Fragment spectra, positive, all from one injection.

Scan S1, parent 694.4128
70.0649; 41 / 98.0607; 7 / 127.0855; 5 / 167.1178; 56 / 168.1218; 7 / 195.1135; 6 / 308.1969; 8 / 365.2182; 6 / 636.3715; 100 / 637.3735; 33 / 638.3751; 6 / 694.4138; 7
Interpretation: By mass alone: 98.0607 C5H8NO+, 70.0649 C4H8N+. No formula scored well. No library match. RT = 507 s

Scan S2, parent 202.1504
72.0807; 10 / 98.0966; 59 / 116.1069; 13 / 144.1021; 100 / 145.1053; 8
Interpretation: No formula scored well. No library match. RT = 185 s

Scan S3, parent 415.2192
68.0493; 7 <C4H6N+> / 70.0652; 9 <C4H8N+> / 86.0600; 51 <C4H8NO+> / 86.0963; 31 <C5H12N+> / 126.1275; 4 <C8H16N+> / 132.0655; 20 <C5H10NO3+> / 143.0816; 19 <C6H11N2O2+> / 155.0815; 4 <C7H11N2O2+> / 171.0766; 100 <C7H11N2O3+> / 171.1136; 6 <C8H15N2O2+> / 172.0805; 8 / 181.0978; 7 <C9H13N2O2+> / 183.1494; 5 <C10H19N2O+> / 199.1079; 10 <C9H15N2O3+> / 211.1446; 9 <C11H19N2O2+> / 245.1500; 10 <C11H21N2O4+> / 256.1658; 18 <C12H22N3O3+> / 282.1813; 4 <C14H24N3O3+> / 284.1611; 67 <C13H22N3O4+> / 285.1638; 10 / 355.1980; 4 <C16H27N4O5+ (C2H4O2 lost)> / 415.2187; 7 <precursor>
Interpretation: Likely formula C18H30N4O7 ([M+H]+, ion C18H31N4O7+). Likely class: Carboxylic acids and derivatives. Confidence 0.90. RT = 374 s.
Ranked candidates for C18H30N4O7 [M+H]+: CC(C)CC(NC(=O)CNC(=O)C1CC(O)CN1)C(=O)N1CC(O)CC1C(=O)O (in silico) 0.10 | not listed 0.90

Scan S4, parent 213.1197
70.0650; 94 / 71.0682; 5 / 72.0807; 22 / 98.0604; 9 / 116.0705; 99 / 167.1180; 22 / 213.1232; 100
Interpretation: By mass alone: 116.0705 C5H10NO2+, 72.0807 C4H10N+, 70.0650 C4H8N+. No formula scored well. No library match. RT = 231 s

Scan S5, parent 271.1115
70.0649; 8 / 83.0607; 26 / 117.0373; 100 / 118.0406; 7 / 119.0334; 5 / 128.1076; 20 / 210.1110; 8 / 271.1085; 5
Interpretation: Tentative formulas, best first: C12H19N2O3S+ 0.58. If right, neutral C12H18N2O3S, [M+H]+. Under C12H19N2O3S+: fragments: 210.1110 C11H16NO3+, 128.1076 C7H14NO+, 117.0373 C5H9OS+, 83.0607 C4H7N2+, 70.0649 C4H8N+. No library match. RT = 406 s

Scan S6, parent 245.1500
68.0494; 7 <C4H6N+> / 70.0292; 4 <C3H4NO+> / 70.0652; 24 <C4H8N+> / 84.0807; 5 <C5H10N+> / 86.0599; 22 <C4H8NO+> / 86.0962; 49 <C5H12N+> / 113.0348; 34 <C4H5N2O2+> / 116.0707; 7 <C5H10NO2+> / 116.1070; 10 <C6H14NO+> / 118.0859; 11 <C5H12NO2+> / 127.0865; 9 <C6H11N2O+> / 130.0860; 6 <C6H12NO2+> / 132.0656; 100 <C5H10NO3+> / 133.0688; 7 / 173.0914; 5 <C7H13N2O3+ (C4H8O lost)> / 187.1079; 15 <C8H15N2O3+ (C3H6O lost)>
Interpretation: [M+H]+ of C11H20N2O4; a weak lead is CC(C)CC(N)C(=O)N1CC(O)CC1C(=O)O or something close to it. Likely class: Carboxylic acids and derivatives. Confidence 0.65. RT = 88 s.
Ranked candidates for C11H20N2O4 [M+H]+: CC(C)CC(N)C(=O)N1CC(O)CC1C(=O)O 0.65 | isoleucyl-hydroxyproline, CCC(C)C(N)C(=O)N1CC(O)CC1C(=O)O 0.13 | not listed 0.22

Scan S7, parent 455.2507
68.0493; 4 <C4H6N+> / 70.0650; 36 <C4H8N+> / 86.0604; 5 <C4H8NO+> / 86.0962; 8 <C5H12N+> / 108.0810; 21 <C7H10N+> / 116.0703; 4 <C5H10NO2+> / 126.0915; 38 <C7H12NO+> / 154.0868; 9 <C8H12NO2+> / 155.0825; 5 <C7H11N2O2+> / 173.0928; 5 <C7H13N2O3+> / 183.1131; 23 <C9H15N2O2+> / 183.1495; 8 <C10H19N2O+> / 189.0870; 4 <C7H13N2O4+> / 211.1076; 15 <C10H15N2O3+> / 211.1444; 13 <C11H19N2O2+> / 244.1297; 4 <C10H18N3O4+> / 270.1454; 18 <C12H20N3O4+> / 286.1413; 5 / 296.1967; 6 <C15H26N3O3+> / 324.1920; 6 <C16H26N3O4+> / 342.2029; 8 <C16H28N3O5+> / 455.2502; 100 <precursor>
Interpretation: Likely formula C21H34N4O7 ([M+H]+, ion C21H35N4O7+). Confidence 0.73. RT = 402 s.
Ranked candidates for C21H34N4O7 [M+H]+: CCC(C)C(NC(=O)C1CCCN1C(=O)C(C)NC(C)=O)C(=O)N1CC(O)CC1C(=O)O (in silico) 0.11 | CC(C)CC(NC(=O)C1CCCN1)C(=O)NC(CCC(=O)O)C(=O)N1CCCC1C(=O)O (in silico) 0.03 | not listed 0.86

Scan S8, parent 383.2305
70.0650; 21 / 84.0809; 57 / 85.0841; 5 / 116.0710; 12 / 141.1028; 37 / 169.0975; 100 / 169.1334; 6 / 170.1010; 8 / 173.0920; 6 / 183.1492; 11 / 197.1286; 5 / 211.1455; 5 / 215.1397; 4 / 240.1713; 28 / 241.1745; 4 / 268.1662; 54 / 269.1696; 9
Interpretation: By mass alone: 116.0710 C5H10NO2+, 84.0809 C5H10N+, 70.0650 C4H8N+. No formula scored well. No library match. RT = 404 s

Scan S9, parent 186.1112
70.0650; 19 <C4H8N+> / 82.0654; 7 <C5H8N+> / 84.0808; 8 <C5H10N+> / 100.0760; 25 <C5H10NO+ (C4H6O2 lost)> / 128.0708; 100 <C6H10NO2+ (C3H6O lost)> / 129.0738; 10 / 130.0861; 16 <C6H12NO2+ (C3H4O lost)>
Interpretation: Ion formula probably C9H16NO3+. Confidence 0.74. RT = 102 s

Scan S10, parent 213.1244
70.0649; 100 <C4H8N+> / 71.0681; 6 / 116.0708; 21 <C5H10NO2+ (C5H7NO lost)> / 213.1233; 22 <precursor>
Interpretation: [M+H]+ of C10H16N2O3; probably Pro-Pro, O=C(O)C1CCCN1C(=O)C1CCCN1 or a near isomer. Likely class: Carboxylic acids and derivatives. Confidence 0.74. RT = 120 s.
Ranked candidates for C10H16N2O3 [M+H]+: Pro-Pro, O=C(O)C1CCCN1C(=O)C1CCCN1 0.74 | not listed 0.26

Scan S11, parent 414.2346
68.0493; 9 <C4H6N+> / 70.0650; 32 <C4H8N+> / 72.0808; 6 <C4H10N+> / 86.0600; 61 <C4H8NO+> / 86.0965; 21 <C5H12N+> / 127.0868; 10 <C6H11N2O+> / 132.0657; 22 <C5H10NO3+> / 143.0813; 21 <C6H11N2O2+> / 143.1183; 5 <C7H15N2O+> / 155.0815; 15 <C7H11N2O2+> / 171.0766; 100 <C7H11N2O3+> / 172.0803; 8 / 187.1075; 26 <C8H15N2O3+> / 226.1189; 6 <C10H16N3O3+> / 244.1298; 48 <C10H18N3O4+> / 245.1320; 5 / 245.1493; 14 <C11H21N2O4+> / 256.1660; 22 <C12H22N3O3+> / 284.1610; 70 <C13H22N3O4+> / 285.1641; 8 / 286.1765; 4 <C13H24N3O4+>
Interpretation: Likely formula C18H31N5O6 ([M+H]+, ion C18H32N5O6+). Likely class: Polypeptides. Confidence 0.89. RT = 382 s

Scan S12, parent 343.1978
70.0650; 10 <C4H8N+> / 72.0806; 4 <C4H10N+> / 84.0806; 5 <C5H10N+> / 116.0706; 8 <C5H10NO2+> / 126.1278; 8 <C8H16N+> / 143.1176; 5 <C7H15N2O+> / 173.0921; 24 <C7H13N2O3+> / 285.1810; 100 <C14H25N2O4+ (CH2N2O lost)> / 286.1841; 16
Interpretation: Ion formula probably C15H27N4O5+. The call may need more than this one scan. Confidence 0.73. RT = 374 s

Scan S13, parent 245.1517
68.0494; 7 <C4H6N+> / 86.0599; 18 <C4H8NO+> / 86.0963; 51 <C5H12N+> / 132.0655; 100 <C5H10NO3+> / 133.0689; 6 / 245.1496; 4 <precursor>
Interpretation: [M+H]+ of C11H20N2O4; probably CC(C)CC(N)C(=O)N1CC(O)CC1C(=O)O or a near isomer. Likely class: Carboxylic acids and derivatives. Confidence 0.70. RT = 178 s.
Ranked candidates for C11H20N2O4 [M+H]+: CC(C)CC(N)C(=O)N1CC(O)CC1C(=O)O 0.70 | isoleucyl-hydroxyproline, CCC(C)C(N)C(=O)N1CC(O)CC1C(=O)O 0.13 | not listed 0.17

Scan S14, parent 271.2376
70.0650; 14 <C4H8N+> / 72.0806; 15 <C4H10N+> / 84.0809; 5 <C5H10N+> / 98.0964; 100 <C6H12N+> / 99.0998; 7 / 112.1121; 87 <C7H14N+> / 113.1157; 7 / 115.1228; 5 <C6H15N2+> / 130.0861; 6 <C6H12NO2+> / 136.0620; 7 / 137.0643; 6 / 142.1227; 9 <C8H16NO+> / 155.1542; 70 <C9H19N2+> / 156.1384; 20 <C9H18NO+> / 156.1574; 7 / 170.1540; 10 <C10H20NO+> / 195.1854; 20 <C12H23N2+ (C3H8O2 lost)> / 212.1392; 5 / 213.1962; 44 <C12H25N2O+ (C3H6O lost)> / 214.1991; 6 / 253.2279; 6 <C15H29N2O+ (H2O lost)>
Interpretation: Likely formula C15H30N2O2 ([M+H]+, ion C15H31N2O2+). Confidence 0.81. RT = 85 s

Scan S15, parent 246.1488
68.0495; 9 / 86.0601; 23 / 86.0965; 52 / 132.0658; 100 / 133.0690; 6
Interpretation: By mass alone: 86.0965 C5H12N+, 86.0601 C4H8NO+, 68.0495 C4H6N+. No formula scored well. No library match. RT = 182 s

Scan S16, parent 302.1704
70.0289; 18 <C3H4NO+> / 70.0657; 10 <C4H8N+> / 72.0807; 56 <C4H10N+> / 82.0650; 14 <C5H8N+> / 98.0601; 17 <C5H8NO+> / 99.0555; 8 <C4H7N2O+> / 100.0758; 22 <C5H10NO+> / 116.0707; 5 <C5H10NO2+> / 118.0866; 10 <C5H12NO2+> / 127.0502; 8 <C5H7N2O2+> / 128.0711; 11 <C6H10NO2+> / 129.1023; 8 <C6H13N2O+> / 145.0609; 21 <C5H9N2O3+> / 157.0977; 61 <C7H13N2O2+> / 169.1344; 12 <C9H17N2O+> / 175.1067; 7 <C7H15N2O3+> / 185.0925; 43 <C8H13N2O3+> / 203.1028; 7 <C8H15N2O4+ (C5H9NO lost)> / 215.1394; 100 <C10H19N2O3+ (C3H5NO2 lost)> / 216.1373; 17 / 245.1508; 7 <C11H21N2O4+ (C2H3NO lost)> / 302.1721; 28 <precursor>
Interpretation: Ion formula probably C13H24N3O5+. Confidence 0.86. RT = 315 s

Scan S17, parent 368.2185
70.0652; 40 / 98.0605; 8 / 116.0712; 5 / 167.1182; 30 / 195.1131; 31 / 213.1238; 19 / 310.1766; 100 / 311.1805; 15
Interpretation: By mass alone: 116.0712 C5H10NO2+, 70.0652 C4H8N+. Tentative formulas, best first: C18H30N3O5+ 0.47. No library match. RT = 382 s

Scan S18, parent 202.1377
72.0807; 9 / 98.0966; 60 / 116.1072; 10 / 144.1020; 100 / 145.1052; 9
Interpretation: By mass alone: 98.0966 C6H12N+, 72.0807 C4H10N+. No formula scored well. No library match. RT = 175 s

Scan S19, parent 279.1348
68.0495; 7 <C4H6N+> / 77.0385; 4 <C6H5+> / 86.0601; 17 <C4H8NO+> / 91.0545; 12 <C7H7+> / 103.0544; 27 <C8H7+> / 116.0708; 12 <C5H10NO2+> / 120.0810; 100 <C8H10N+> / 121.0847; 9 / 132.0658; 77 <C5H10NO3+> / 133.0692; 4 / 136.0758; 14 <C8H10NO+> / 279.1353; 5 <precursor>
Interpretation: [M+H]+ of C14H18N2O4; a weak lead is tyrosyl-proline, NC(Cc1ccc(O)cc1)C(=O)N1CCCC1C(=O)O or something close to it. Likely class: Carboxylic acids and derivatives. Confidence 0.63. RT = 343 s.
Ranked candidates for C14H18N2O4 [M+H]+: tyrosyl-proline, NC(Cc1ccc(O)cc1)C(=O)N1CCCC1C(=O)O 0.63 | NC(Cc1ccccc1)C(=O)N1CC(O)CC1C(=O)O 0.04 | not listed 0.33

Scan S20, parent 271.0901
129.0575; 3 <C9H7N+•> / 130.0652; 12 <C9H8N+> / 160.0220; 3 <C9H6NS+> / 169.0770; 2 <C11H9N2+> / 173.0296; 9 <C10H7NS+•> / 174.0352; 2 / 186.0371; 4 <C11H8NS+ (C4H7NO lost)> / 213.0485; 6 <C12H9N2S+ (C3H6O lost)> / 214.0550; 5 <C12H10N2S+•> / 253.0789; 3 <C15H13N2S+ (H2O lost)> / 271.0900; 100 <precursor>
Interpretation: Likely formula C15H14N2OS ([M+H]+, ion C15H15N2OS+). Confidence 0.71. RT = 487 s

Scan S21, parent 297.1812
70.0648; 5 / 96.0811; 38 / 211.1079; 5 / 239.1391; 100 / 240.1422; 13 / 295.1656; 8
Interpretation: Tentative formulas, best first: C15H25N2O4+ 0.64. If right, neutral C15H24N2O4, [M+H]+. Under C15H25N2O4+: main product ions: 239.1391 C12H19N2O3+, 211.1079 C10H15N2O3+, 96.0811 C6H10N+, 70.0648 C4H8N+. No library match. RT = 318 s

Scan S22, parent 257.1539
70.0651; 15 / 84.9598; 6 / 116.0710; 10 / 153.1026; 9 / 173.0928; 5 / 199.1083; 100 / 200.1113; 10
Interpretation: By mass alone: 70.0651 C4H8N+. No formula scored well. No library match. RT = 167 s

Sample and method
Organisms in the study include: Alphaproteobacteria, Gammaproteobacteria, Epsilonproteobacteria, Rubrobacteridae
Instrument: maXis
Method: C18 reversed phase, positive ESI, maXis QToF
Extract: acetone extract of biomass
Material: bacterial cells
Study: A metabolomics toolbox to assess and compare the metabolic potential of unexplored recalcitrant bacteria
Keywords: recalcitrant bacteria, marine bacteria, soil bacteria, novel bacteria species
Repository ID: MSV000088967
